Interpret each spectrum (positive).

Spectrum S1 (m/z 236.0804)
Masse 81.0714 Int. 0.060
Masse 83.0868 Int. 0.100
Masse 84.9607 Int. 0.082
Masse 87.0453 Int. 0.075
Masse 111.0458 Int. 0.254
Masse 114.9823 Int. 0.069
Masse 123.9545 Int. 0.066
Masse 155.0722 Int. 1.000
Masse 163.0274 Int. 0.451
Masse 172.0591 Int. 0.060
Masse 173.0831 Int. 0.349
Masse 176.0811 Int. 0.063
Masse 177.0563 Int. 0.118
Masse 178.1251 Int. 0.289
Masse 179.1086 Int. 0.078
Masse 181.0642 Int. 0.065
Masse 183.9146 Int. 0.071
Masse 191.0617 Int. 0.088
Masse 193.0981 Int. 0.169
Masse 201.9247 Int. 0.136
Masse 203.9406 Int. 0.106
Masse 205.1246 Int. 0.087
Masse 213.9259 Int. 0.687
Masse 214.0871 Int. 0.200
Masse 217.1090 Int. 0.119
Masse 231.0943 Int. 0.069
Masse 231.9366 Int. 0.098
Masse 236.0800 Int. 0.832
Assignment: Low-mass fragments fit 111.0458 C6H7O2+, 87.0453 C4H7O2+, 83.0868 C6H11+, 81.0714 C6H9+. RT = 272 s

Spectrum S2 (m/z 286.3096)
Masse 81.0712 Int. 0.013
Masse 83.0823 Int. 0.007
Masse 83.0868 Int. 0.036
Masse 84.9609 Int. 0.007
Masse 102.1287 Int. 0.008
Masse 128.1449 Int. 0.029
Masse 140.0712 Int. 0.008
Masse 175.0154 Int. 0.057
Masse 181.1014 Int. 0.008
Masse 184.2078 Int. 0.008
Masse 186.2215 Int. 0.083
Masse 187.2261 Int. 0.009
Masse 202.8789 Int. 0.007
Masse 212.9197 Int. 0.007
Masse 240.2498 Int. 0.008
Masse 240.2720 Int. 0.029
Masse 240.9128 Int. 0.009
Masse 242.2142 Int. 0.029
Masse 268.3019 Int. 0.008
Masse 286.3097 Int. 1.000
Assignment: Ion formula probably C18H40NO+. (p = 0.70). RT = 264 s.
Annotated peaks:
  81.0712 C6H9+
  83.0868 C6H11+
  102.1287 C6H16N+ (C12H24O lost)
  128.1449 C8H18N+ (C10H22O lost)
  184.2078 C12H26N+ (C6H14O lost)
  186.2215 C12H28N+ (C6H12O lost)
  240.2720 C16H34N+ (C2H6O lost)
  268.3019 C18H38N+ (H2O lost)
  286.3097 precursor

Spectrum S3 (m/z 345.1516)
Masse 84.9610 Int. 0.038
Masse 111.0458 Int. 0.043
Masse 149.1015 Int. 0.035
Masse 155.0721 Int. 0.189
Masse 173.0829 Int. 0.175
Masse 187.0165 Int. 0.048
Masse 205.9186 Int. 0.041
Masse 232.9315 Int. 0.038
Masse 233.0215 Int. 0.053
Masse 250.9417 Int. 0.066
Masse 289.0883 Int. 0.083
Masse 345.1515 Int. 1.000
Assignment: Candidate ion formulas, none certain: C14H26NaO8+ 0.11. Losses from the precursor: C4H8 to 289.0883. Low-mass fragments fit 111.0458 C6H7O2+. RT = 257 s

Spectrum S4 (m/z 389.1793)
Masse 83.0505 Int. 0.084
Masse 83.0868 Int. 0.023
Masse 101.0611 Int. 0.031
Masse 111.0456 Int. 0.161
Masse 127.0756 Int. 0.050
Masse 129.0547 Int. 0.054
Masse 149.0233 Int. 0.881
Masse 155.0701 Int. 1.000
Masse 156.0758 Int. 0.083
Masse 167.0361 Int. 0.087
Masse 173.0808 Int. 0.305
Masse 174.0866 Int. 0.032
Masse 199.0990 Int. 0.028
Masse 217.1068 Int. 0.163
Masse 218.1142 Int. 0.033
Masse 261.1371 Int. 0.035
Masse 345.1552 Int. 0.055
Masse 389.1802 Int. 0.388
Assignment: [M+H]+ of C18H28O9; best candidate, uncertain: 1,4,7,14,17-pentaoxacyclotricosane-8,13,18,23-tetrone, O=C1CCCCC(=O)OCCOC(=O)CCCCC(=O)OCCOCCO1. (p = 0.65). RT = 250 s.
Annotated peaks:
  83.0505 C5H7O+
  111.0456 C6H7O2+
  127.0756 C7H11O2+
  129.0547 C6H9O3+
  149.0233 C8H5O3+
  155.0701 C8H11O3+
  167.0361 C8H7O4+
  173.0808 C8H13O4+
  217.1068 C10H17O5+ (C8H12O4 lost)
  345.1552 C16H25O8+ (C2H4O lost)
  389.1802 precursor
Ranked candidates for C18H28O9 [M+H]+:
  1,4,7,14,17-pentaoxacyclotricosane-8,13,18,23-tetrone, O=C1CCCCC(=O)OCCOC(=O)CCCCC(=O)OCCOCCO1 (0.65)
  something else (0.35)

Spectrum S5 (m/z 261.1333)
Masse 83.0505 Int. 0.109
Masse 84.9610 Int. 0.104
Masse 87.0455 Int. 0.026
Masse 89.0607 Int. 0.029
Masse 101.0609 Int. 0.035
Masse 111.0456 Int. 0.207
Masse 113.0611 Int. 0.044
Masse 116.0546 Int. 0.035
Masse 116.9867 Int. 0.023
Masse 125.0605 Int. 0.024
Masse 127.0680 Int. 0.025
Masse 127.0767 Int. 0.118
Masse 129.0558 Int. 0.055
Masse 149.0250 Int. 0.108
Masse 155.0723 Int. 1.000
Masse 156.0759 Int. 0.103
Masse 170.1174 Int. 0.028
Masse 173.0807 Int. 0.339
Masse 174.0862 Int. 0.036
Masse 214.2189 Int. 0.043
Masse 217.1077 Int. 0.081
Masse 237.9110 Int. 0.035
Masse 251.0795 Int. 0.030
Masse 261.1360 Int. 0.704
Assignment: Likely magnesium adduct ion: MgC12H19N3O2+. (p = 0.65). RT = 255 s

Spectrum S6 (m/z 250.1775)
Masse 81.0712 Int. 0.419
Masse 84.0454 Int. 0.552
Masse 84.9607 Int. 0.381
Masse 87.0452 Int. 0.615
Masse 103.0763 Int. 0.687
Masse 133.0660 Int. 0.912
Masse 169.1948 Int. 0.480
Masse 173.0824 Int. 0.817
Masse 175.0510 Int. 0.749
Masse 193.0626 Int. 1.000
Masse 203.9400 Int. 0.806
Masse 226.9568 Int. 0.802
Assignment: Ion formula probably C15H24NO2+. RT = 266 s

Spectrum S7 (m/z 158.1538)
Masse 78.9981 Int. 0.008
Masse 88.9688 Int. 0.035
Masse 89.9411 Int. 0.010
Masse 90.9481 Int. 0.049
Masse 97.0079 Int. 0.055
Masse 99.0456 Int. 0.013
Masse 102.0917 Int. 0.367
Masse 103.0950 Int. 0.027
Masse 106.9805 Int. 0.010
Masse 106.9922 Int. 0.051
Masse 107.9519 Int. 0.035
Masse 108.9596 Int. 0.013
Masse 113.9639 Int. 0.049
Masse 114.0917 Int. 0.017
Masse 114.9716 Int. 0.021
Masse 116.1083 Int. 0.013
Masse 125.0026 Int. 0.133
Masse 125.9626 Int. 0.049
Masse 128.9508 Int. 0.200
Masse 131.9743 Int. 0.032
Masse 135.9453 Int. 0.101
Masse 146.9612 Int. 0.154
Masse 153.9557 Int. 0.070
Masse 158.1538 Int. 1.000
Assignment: Ion formula probably C9H20NO+. RT = 259 s

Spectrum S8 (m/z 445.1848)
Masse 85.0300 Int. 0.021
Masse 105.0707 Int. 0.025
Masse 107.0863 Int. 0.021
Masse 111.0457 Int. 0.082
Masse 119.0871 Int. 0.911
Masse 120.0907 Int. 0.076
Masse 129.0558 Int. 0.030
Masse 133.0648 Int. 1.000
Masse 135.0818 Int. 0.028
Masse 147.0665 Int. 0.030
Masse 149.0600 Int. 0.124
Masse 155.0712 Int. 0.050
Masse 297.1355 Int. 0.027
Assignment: Likely formula C24H28O8 ([M+H]+, ion C24H29O8+). (p = 0.74). RT = 264 s.
Annotated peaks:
  111.0457 C6H7O2+
  119.0871 C9H11+
  133.0648 C9H9O+
  149.0600 C9H9O2+
  155.0712 C8H11O3+

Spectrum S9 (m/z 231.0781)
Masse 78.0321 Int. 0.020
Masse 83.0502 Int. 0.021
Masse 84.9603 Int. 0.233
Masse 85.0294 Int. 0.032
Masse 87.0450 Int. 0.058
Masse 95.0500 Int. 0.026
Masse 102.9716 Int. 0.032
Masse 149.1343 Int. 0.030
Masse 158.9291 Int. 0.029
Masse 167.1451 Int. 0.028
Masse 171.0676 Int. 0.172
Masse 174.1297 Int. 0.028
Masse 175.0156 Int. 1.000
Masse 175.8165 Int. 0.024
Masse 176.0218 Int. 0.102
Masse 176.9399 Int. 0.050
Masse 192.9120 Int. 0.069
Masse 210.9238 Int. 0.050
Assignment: Ion formula probably C12H16KO2+. This ion alone may not settle the call. (p = 0.67). RT = 257 s.
Annotated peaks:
  87.0450 C4H7O2+ (C8H9K lost)
  175.0156 C8H8KO2+ (C4H8 lost)

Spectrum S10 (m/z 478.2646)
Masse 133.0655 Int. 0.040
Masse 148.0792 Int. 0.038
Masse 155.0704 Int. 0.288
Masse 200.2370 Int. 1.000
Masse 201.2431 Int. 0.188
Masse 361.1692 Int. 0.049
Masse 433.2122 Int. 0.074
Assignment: Ion formula C22H40NO10+; adduct and structure open. This scan alone may not settle the call. (p = 0.96). RT = 274 s.
Annotated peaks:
  155.0704 C8H11O3+
  200.2370 C13H30N+
  361.1692 C20H25O6+ (C2H15NO4 lost)
  433.2122 C20H33O10+ (C2H7N lost)

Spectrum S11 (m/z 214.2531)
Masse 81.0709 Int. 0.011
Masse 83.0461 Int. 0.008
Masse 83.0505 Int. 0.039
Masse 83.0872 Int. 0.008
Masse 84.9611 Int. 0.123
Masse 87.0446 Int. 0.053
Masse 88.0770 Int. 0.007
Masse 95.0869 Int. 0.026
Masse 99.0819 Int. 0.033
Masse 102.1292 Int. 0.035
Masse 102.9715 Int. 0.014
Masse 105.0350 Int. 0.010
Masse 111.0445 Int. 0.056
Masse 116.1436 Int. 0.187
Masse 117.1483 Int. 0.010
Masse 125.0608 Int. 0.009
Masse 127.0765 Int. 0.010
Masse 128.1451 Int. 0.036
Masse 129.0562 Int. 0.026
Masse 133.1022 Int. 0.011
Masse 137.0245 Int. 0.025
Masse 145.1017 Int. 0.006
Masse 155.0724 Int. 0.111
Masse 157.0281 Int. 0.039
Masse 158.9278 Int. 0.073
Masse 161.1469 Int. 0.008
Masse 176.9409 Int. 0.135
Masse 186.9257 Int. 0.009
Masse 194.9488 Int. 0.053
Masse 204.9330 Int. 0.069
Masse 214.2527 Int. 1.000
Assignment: Ion formula probably C14H32N+. This scan alone may not settle the call. RT = 253 s

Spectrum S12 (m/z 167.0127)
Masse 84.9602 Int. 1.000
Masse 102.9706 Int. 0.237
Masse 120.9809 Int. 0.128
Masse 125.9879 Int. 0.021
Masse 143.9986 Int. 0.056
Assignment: Reads as inorganic or metal-containing ion. (p = 0.80). RT = 269 s

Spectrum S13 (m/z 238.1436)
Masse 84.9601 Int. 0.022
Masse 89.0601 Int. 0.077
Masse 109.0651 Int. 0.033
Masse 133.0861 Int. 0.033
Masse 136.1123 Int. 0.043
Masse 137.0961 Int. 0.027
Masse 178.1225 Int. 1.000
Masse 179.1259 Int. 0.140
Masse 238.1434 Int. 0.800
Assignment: Likely formula C13H19NO3 ([M+H]+, ion C13H20NO3+). (p = 0.77). RT = 268 s.
Annotated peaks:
  136.1123 C9H14N+ (C4H6O3 lost)
  178.1225 C11H16NO+ (C2H4O2 lost)
  238.1434 precursor

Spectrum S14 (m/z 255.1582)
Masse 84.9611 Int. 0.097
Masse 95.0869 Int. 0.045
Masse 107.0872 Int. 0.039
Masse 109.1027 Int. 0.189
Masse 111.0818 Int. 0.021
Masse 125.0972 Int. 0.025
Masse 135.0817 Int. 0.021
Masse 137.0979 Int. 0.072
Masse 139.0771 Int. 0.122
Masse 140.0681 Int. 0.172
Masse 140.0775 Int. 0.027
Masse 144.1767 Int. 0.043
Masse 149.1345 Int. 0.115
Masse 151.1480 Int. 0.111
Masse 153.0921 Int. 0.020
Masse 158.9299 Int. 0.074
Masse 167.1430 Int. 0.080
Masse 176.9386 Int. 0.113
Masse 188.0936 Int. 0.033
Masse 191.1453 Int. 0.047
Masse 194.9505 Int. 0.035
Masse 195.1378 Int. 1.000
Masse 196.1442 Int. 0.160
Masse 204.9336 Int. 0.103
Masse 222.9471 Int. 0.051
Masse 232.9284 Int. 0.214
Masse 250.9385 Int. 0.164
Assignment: Ion formula probably C14H23O4+. (p = 0.71). RT = 272 s.
Annotated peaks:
  95.0869 C7H11+ (C7H12O4 lost)
  109.1027 C8H13+ (C6H10O4 lost)
  137.0979 C9H13O+ (C5H10O3 lost)
  139.0771 C8H11O2+ (C6H12O2 lost)
  149.1345 C11H17+ (C3H6O4 lost)
  151.1480 C11H19+ (C3H4O4 lost)
  167.1430 C11H19O+ (C3H4O3 lost)
  191.1453 C13H19O+ (CH2O2 + H2O lost)
  195.1378 C12H19O2+ (C2H4O2 lost)

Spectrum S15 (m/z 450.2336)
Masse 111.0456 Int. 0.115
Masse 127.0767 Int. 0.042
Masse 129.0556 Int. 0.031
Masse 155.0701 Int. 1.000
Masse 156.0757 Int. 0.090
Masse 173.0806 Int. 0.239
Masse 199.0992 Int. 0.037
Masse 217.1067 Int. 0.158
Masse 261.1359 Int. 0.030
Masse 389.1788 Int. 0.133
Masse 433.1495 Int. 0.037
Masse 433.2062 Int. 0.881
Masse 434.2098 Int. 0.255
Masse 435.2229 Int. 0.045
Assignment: [M+NH4]+ of C20H32O10, probably 1,4,7,14,17,20-hexaoxacyclohexacosane-8,13,21,26-tetrone, O=C1CCCCC(=O)OCCOCCOC(=O)CCCCC(=O)OCCOCCO1. (p = 0.74). RT = 273 s.
Annotated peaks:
  111.0456 C6H7O2+
  127.0767 C7H11O2+
  155.0701 C8H11O3+
  173.0806 C8H13O4+
  217.1067 C10H17O5+
  389.1788 C18H29O9+ (C2H7NO lost)
  433.2062 C20H33O10+ (NH3 lost)
Ranked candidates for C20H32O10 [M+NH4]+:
  1,4,7,14,17,20-hexaoxacyclohexacosane-8,13,21,26-tetrone, O=C1CCCCC(=O)OCCOCCOC(=O)CCCCC(=O)OCCOCCO1 (0.74)
  something else (0.26)

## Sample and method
Organism: Homo sapiens
Mass spectrometer: Q Exactive
Preparation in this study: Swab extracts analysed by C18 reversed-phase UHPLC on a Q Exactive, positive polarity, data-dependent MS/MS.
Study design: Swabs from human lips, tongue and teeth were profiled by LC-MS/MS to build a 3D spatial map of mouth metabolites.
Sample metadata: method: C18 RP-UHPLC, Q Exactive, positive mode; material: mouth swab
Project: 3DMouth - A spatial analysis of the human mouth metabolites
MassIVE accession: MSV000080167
